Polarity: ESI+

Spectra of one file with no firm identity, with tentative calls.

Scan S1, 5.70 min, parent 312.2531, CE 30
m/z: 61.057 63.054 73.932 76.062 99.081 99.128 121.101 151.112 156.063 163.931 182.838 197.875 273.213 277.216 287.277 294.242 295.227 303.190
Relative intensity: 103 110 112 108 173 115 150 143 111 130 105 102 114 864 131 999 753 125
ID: Composition C18H34NO3+; not identified further. A better scan would help confirm this.

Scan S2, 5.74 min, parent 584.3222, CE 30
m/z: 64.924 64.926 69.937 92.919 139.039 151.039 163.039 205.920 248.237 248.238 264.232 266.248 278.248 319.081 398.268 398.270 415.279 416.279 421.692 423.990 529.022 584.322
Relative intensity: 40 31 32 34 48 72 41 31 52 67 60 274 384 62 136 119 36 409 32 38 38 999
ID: Best ion formula, uncertain: C33H46NO8+. Estimated probability 0.89.
Annotated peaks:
  139.039 C7H7O3+
  151.039 C8H7O3+
  163.039 C9H7O3+
  248.238 C17H30N+
  266.248 C17H32NO+
  278.248 C18H32NO+
  398.268 C22H38O6+•
  398.270 C25H36NO3+ (C8H10O5 lost)
  584.322 precursor

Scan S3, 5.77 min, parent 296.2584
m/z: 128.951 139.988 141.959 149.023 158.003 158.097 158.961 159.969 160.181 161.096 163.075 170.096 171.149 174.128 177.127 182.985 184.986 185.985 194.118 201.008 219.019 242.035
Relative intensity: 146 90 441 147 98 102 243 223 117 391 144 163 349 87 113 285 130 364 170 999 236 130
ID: Composition C18H34NO2+; not identified further. A better scan would help confirm this. Some main peaks are unassigned, so the spectrum may be mixed.

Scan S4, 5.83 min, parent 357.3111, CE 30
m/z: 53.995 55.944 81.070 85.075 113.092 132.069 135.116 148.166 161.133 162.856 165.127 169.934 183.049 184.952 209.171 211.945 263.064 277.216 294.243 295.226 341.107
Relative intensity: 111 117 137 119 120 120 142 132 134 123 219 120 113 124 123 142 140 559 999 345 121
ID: By mass alone: 81.070 C6H9+. No formula scored well. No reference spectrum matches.

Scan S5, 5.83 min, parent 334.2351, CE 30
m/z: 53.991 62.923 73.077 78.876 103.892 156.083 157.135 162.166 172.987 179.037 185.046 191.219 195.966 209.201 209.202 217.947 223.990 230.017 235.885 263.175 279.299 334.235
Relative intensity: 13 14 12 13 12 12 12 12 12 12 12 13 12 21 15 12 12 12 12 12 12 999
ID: Composition C18H33NNaO3+; not identified further. Another ion of the same compound would help confirm this.

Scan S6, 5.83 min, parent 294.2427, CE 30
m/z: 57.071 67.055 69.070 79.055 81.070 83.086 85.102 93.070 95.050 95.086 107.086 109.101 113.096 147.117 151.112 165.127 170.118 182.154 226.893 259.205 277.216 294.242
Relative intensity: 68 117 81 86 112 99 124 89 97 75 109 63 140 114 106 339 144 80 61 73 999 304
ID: Composition C18H32NO2+; not identified further. Estimated probability 0.94.
Annotated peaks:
  57.071 C4H9+
  67.055 C5H7+
  69.070 C5H9+
  79.055 C6H7+
  81.070 C6H9+
  83.086 C6H11+
  85.102 C6H13+
  93.070 C7H9+
  95.050 C6H7O+ (C12H25NO lost)
  95.086 C7H11+ (C11H21NO2 lost)
  107.086 C8H11+ (C10H21NO2 lost)
  109.101 C8H13+ (C10H19NO2 lost)
  113.096 C7H13O+ (C11H19NO lost)
  147.117 C11H15+ (C7H17NO2 lost)
  151.112 C10H15O+ (C8H17NO lost)
  165.127 C11H17O+ (C7H15NO lost)
  170.118 C9H16NO2+ (C9H16 lost)
  182.154 C11H20NO+ (C7H12O lost)
  294.242 precursor

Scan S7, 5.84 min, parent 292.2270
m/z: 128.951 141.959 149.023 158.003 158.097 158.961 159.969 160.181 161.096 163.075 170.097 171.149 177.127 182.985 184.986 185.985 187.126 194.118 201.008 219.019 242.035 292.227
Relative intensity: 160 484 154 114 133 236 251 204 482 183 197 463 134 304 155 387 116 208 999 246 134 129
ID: Composition C18H30NO2+; not identified further. A better scan would help confirm this. Some main peaks are unassigned, so the spectrum may be mixed.

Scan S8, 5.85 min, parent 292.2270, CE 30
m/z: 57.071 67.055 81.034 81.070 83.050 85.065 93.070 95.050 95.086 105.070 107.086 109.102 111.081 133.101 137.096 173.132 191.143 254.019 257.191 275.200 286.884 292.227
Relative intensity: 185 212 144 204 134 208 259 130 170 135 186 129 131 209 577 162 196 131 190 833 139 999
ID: Composition C18H30NO2+; not identified further. Estimated probability 0.98.
Annotated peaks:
  57.071 C4H9+
  67.055 C5H7+
  81.034 C5H5O+
  81.070 C6H9+
  83.050 C5H7O+
  85.065 C5H9O+
  93.070 C7H9+ (C11H21NO2 lost)
  95.050 C6H7O+ (C12H23NO lost)
  95.086 C7H11+ (C11H19NO2 lost)
  105.070 C8H9+ (C10H21NO2 lost)
  107.086 C8H11+ (C10H19NO2 lost)
  109.102 C8H13+ (C10H17NO2 lost)
  111.081 C7H11O+ (C11H19NO lost)
  133.101 C10H13+ (C8H17NO2 lost)
  137.096 C9H13O+ (C9H17NO lost)
  173.132 C13H17+ (C5H13NO2 lost)
  191.143 C13H19O+ (C5H11NO lost)
  257.191 C18H25O+ (H2O + NH3 lost)
  292.227 precursor

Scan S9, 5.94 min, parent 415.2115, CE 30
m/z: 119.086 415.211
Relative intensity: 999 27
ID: Best ion formula, uncertain: C24H31O6+. Estimated probability 0.85.
Annotated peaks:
  119.086 C9H11+
  415.211 precursor
Chance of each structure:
  Schizandrin, COc1cc2c(c(OC)c1OC)-c1c(cc(OC)c(OC)c1OC)CC(C)(O)C(C)C2 as [M+H-H2O]+: 0.30
  Dimethyldibenzylidene sorbitol, Cc1ccc(C2OC3COC(c4ccc(C)c(C)c4)OC3C(C(O)CO)O2)cc1C as [M+H]+: 0.04
  none of these: 0.66

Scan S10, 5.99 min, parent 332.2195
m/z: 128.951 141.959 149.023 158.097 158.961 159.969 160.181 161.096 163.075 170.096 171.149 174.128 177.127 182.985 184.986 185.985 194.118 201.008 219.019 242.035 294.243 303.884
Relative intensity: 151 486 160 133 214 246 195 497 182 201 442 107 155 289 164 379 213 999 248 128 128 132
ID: Composition C18H31NNaO3+; not identified further. Another ion of the same compound would help confirm this. Some main peaks are unassigned, so the spectrum may be mixed.

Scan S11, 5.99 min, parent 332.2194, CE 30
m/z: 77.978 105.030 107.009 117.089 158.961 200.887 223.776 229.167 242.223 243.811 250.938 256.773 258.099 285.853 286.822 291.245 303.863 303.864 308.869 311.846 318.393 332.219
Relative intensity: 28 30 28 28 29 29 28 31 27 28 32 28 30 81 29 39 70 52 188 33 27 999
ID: Composition C18H31NNaO3+; not identified further. Another ion of the same compound would help confirm this.

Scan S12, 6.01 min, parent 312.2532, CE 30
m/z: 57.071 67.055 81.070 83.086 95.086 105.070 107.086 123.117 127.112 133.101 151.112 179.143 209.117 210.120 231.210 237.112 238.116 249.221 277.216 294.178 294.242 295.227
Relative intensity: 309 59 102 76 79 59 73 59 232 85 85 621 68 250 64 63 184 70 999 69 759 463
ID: C18H34NO3+; most likely C18H30O3 as [M+NH4]+. No structure assigned. Estimated probability 0.81.
Annotated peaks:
  57.071 C4H9+
  67.055 C5H7+
  81.070 C6H9+
  83.086 C6H11+
  95.086 C7H11+
  105.070 C8H9+
  107.086 C8H11+
  123.117 C9H15+ (C9H19NO3 lost)
  127.112 C8H15O+ (C10H19NO2 lost)
  133.101 C10H13+ (C8H21NO3 lost)
  151.112 C10H15O+ (C8H19NO2 lost)
  179.143 C12H19O+ (C6H15NO2 lost)
  231.210 C17H27+ (CH7NO3 lost)
  277.216 C18H29O2+ (H2O + NH3 lost)
Chance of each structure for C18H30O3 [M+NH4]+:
  7-(5-heptylfuran-2-yl)heptanoic acid, CCCCCCCc1ccc(CCCCCCC(=O)O)o1: 0.14
  none of these: 0.86

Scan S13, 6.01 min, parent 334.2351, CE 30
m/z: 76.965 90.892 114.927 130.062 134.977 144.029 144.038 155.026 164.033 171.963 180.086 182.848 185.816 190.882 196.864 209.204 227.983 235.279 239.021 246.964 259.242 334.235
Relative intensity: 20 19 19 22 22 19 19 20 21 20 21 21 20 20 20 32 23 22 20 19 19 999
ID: Composition C18H33NNaO3+; not identified further. Another ion of the same compound would help confirm this.

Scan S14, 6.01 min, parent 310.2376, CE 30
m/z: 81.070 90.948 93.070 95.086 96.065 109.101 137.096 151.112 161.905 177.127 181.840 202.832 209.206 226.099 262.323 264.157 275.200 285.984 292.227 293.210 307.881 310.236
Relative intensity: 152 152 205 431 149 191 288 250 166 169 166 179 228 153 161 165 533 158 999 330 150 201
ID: Composition C18H32NO3+; not identified further.

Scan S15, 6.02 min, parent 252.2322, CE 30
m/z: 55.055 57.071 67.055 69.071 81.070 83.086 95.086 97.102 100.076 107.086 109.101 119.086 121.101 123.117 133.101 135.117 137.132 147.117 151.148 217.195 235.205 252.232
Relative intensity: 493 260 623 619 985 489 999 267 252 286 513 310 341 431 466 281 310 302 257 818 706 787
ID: Tentatively the lipid FA 16:2 amide (C16H29NO, [M+H]+). Estimated probability 0.54.
Annotated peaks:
  55.055 C4H7+ (C12H23NO lost)
  57.071 C4H9+ (C12H21NO lost)
  67.055 C5H7+ (C11H23NO lost)
  69.071 C5H9+ (C11H21NO lost)
  81.070 C6H9+ (C10H21NO lost)
  83.086 C6H11+ (C10H19NO lost)
  95.086 C7H11+ (C9H19NO lost)
  97.102 C7H13+ (C9H17NO lost)
  100.076 C5H10NO+ (C11H20 lost)
  107.086 C8H11+ (C8H19NO lost)
  109.101 C8H13+ (C8H17NO lost)
  119.086 C9H11+ (C7H19NO lost)
  121.101 C9H13+ (C7H17NO lost)
  123.117 C9H15+ (C7H15NO lost)
  133.101 C10H13+ (C6H17NO lost)
  135.117 C10H15+ (C6H15NO lost)
  137.132 C10H17+ (C6H13NO lost)
  151.148 C11H19+ (C5H11NO lost)
  217.195 C16H25+ (H2O + NH3 lost)
  252.232 precursor
